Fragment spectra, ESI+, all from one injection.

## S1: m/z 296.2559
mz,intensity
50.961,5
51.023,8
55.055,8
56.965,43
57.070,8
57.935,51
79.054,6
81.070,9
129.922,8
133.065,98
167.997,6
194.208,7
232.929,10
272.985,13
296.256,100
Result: Ion formula C16H35NNaO2+; adduct and structure open. This ion alone may not settle the call. RT 642 s.

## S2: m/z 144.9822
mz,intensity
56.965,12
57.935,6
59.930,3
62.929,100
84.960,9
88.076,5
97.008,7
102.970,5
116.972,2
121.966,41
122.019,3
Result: Likely inorganic or metal-containing ion. RT 645 s.

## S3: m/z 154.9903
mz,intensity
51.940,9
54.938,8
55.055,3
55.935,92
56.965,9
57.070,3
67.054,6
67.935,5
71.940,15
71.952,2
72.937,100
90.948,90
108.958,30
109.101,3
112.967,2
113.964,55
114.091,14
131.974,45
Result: Likely inorganic or metal-containing ion. RT 645 s.

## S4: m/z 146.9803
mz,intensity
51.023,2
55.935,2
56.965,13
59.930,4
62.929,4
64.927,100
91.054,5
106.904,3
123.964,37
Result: Likely inorganic or metal-containing ion. RT 646 s.

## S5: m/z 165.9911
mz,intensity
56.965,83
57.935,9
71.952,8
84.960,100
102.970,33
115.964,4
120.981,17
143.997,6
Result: Likely inorganic or metal-containing ion. RT 642 s.

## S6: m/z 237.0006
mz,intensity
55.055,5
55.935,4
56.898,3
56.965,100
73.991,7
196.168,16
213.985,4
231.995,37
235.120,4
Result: Reads as calcium adduct ion (CaC8H9N2O2S+). RT 642 s.

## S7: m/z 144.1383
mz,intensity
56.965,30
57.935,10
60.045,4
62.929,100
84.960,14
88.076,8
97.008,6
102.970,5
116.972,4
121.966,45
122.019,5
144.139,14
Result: Ion formula C8H18NO+; adduct and structure open. Some main peaks are unassigned, so the spectrum may be mixed. RT 645 s.

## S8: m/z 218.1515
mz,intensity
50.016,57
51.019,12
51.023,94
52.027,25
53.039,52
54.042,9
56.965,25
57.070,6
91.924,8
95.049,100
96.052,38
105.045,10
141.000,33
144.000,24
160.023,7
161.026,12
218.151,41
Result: Fragments with one fitting formula: 95.049 C6H7O+, 57.070 C4H9+, 53.039 C4H5+, 51.023 C4H3+. RT 645 s.

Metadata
Organism: Homo sapiens
MS platform: Q Exactive
Material: plasma
Clinical group: first episode psychosis
Study: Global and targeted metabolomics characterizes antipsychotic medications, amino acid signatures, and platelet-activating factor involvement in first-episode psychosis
